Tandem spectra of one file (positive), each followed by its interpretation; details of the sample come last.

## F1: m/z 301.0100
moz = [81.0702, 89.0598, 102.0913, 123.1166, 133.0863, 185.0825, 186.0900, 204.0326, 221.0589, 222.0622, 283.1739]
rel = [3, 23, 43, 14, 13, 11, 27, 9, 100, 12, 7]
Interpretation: Fragments with one fitting formula: 89.0598 C4H9O2+. tR 51 s.

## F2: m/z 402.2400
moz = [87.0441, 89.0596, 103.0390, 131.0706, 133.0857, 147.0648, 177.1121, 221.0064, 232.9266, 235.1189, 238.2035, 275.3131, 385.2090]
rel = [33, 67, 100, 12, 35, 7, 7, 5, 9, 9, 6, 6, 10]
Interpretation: Fragments with one fitting formula: 131.0706 C6H11O3+, 103.0390 C4H7O3+, 89.0596 C4H9O2+, 87.0441 C4H7O2+. tR 110 s.

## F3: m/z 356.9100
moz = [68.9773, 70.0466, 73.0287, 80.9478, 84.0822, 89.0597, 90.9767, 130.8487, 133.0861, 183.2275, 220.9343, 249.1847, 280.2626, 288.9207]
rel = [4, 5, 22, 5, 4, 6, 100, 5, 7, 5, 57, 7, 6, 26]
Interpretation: Fragments with one fitting formula: 89.0597 C4H9O2+, 73.0287 C3H5O2+. tR 199 s.

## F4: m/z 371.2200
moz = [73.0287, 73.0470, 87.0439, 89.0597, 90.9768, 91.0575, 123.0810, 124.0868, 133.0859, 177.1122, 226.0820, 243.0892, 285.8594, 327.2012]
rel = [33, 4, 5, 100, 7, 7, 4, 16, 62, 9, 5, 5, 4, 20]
assignment = ["C3H5O2+", "", "C4H7O2+", "", "", "", "C8H11O+", "", "", "", "", "", "", ""]
Interpretation: Tentatively 9,10,11-trihydroxyoctadecanoic acid, CCCCCCCC(O)C(O)C(O)CCCCCCCC(=O)O or a related isomer (C18H36O5, [M+K]+). Class: Fatty Acyls. This ion alone may not settle the call. (p = 0.63). tR 202 s.

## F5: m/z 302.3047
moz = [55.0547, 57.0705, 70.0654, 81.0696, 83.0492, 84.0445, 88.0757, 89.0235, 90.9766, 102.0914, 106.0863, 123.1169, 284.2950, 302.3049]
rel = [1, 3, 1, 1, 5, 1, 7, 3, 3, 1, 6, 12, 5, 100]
assignment = ["C4H7+", "C4H9+", "C4H8N+", "C6H9+", "C5H7O+", "", "C4H10NO+", "", "", "C5H12NO+", "C4H12NO2+ (loss of C14H28)", "C9H15+ (loss of C9H25NO2)", "C18H38NO+ (loss of H2O)", "C18H40NO2+ (precursor)"]
Interpretation: Best ion formula, uncertain: C18H40NO2+. This scan alone may not settle the call. (p = 0.75). tR 223 s.
Ranked candidates: stearic acid, CCCCCCCCCCCCCCCCCC(=O)O as [M+NH4]+: 13%; 2,2'-(Tetradecylimino)diethanol, CCCCCCCCCCCCCCN(CCO)CCO as [M+H]+: 12%; other: 75%

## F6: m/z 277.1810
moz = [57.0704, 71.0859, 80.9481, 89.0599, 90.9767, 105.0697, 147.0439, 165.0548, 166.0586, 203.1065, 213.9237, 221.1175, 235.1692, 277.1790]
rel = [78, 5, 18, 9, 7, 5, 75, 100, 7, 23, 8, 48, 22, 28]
assignment = ["C4H9+", "C5H11+", "", "", "", "C8H9+ (loss of C9H16O3)", "C9H7O2+ coumaroyl acylium", "C9H9O3+ (loss of C8H16)", "", "C13H15O2+ (loss of C4H10O)", "", "C13H17O3+ (loss of C4H8)", "C15H23O2+ (loss of C2H2O)", "C17H25O3+ (precursor)"]
Interpretation: [M+H]+ of C17H24O3, probably 3,5-Di-tert-butyl-4-hydroxycinnamic acid, (E)-, CC(C)(C)c1cc(C=CC(=O)O)cc(C(C)(C)C)c1O. Class: Cinnamic acids and derivatives. (p = 0.70). tR 235 s.
Ranked candidates for C17H24O3 [M+H]+: 3,5-Di-tert-butyl-4-hydroxycinnamic acid, (E)-, CC(C)(C)c1cc(C=CC(=O)O)cc(C(C)(C)C)c1O: 70%; 6,8-ditert-butyl-2-hydroxy-2,3-dihydrochromen-4-one, CC(C)(C)c1cc2c(c(C(C)(C)C)c1)OC(O)CC2=O: 4%; other: 26%

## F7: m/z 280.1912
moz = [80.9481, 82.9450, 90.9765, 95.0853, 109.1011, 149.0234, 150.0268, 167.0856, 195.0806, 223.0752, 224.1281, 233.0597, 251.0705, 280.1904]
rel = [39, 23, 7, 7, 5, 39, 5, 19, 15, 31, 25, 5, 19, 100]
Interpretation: Best ion formula, uncertain: C16H26NO3+. tR 248 s.

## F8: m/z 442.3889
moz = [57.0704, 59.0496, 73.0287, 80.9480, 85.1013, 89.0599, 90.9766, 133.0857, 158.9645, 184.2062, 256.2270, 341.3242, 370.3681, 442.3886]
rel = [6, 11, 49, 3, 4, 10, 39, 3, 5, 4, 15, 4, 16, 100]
assignment = ["C4H9+", "C3H7O+", "C3H5O2+", "", "C6H13+", "", "", "", "", "C12H26N+", "C15H30NO2+ (loss of C11H22O2)", "", "C23H48NO2+ (loss of C3H4O2)", "C26H52NO4+ (precursor)"]
Interpretation: Best ion formula, uncertain: C26H52NO4+. This scan alone may not settle the call. (p = 0.85). tR 275 s.

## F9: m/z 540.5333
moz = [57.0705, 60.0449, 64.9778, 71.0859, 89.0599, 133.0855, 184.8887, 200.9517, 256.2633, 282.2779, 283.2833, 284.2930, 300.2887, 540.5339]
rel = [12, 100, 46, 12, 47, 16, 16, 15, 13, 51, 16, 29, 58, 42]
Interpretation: Fragments with one fitting formula: 89.0599 C4H9O2+, 71.0859 C5H11+, 60.0449 C2H6NO+, 57.0705 C4H9+. tR 315 s.

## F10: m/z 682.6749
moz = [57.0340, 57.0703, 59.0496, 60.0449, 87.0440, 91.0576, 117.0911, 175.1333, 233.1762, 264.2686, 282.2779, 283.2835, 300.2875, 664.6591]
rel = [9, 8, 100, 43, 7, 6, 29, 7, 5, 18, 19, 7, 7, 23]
assignment = ["C3H5O+", "C4H9+", "C3H7O+", "C2H6NO+", "C4H7O2+", "", "C6H13O2+", "C9H19O3+", "C12H25O4+", "C18H34N+", "C18H36NO+", "", "", "C43H86NO3+ (loss of H2O)"]
Interpretation: Best ion formula, uncertain: C43H88NO4+. This scan alone may not settle the call. (p = 0.55). tR 339 s.

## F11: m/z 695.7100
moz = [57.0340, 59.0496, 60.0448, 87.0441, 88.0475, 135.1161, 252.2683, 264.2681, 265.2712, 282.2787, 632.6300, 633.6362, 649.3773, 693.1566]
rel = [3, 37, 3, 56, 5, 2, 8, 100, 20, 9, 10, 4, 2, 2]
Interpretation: Fragments with one fitting formula: 87.0441 C4H7O2+, 59.0496 C3H7O+. tR 344 s.

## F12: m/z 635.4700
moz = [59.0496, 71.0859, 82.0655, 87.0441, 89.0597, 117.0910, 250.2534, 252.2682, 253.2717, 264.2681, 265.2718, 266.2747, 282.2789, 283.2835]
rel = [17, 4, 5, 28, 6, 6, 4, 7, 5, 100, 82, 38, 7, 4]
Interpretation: Fragments with one fitting formula: 89.0597 C4H9O2+, 87.0441 C4H7O2+, 59.0496 C3H7O+. tR 350 s.

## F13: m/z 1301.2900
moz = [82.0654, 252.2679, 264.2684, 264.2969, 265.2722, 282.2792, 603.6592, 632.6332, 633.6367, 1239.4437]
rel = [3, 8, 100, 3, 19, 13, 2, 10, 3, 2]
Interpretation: Best ion formula, uncertain: C84H167N2O6+. What was isolated is the M+1 isotope of that ion. (p = 0.82). tR 356 s.

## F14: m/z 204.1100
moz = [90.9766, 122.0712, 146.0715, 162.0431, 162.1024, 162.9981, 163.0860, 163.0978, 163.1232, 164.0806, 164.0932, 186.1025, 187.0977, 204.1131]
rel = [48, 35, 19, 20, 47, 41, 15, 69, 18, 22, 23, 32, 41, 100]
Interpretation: Fragments with one fitting formula: 162.1024 C9H12N3+. tR 411 s.

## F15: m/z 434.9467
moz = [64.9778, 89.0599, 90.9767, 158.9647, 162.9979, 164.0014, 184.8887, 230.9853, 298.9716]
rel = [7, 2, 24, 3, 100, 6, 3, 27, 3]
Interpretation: Likely inorganic or metal-containing ion. (p = 0.80). tR 451 s.

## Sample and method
Mass spectrometer: Q Exactive
Study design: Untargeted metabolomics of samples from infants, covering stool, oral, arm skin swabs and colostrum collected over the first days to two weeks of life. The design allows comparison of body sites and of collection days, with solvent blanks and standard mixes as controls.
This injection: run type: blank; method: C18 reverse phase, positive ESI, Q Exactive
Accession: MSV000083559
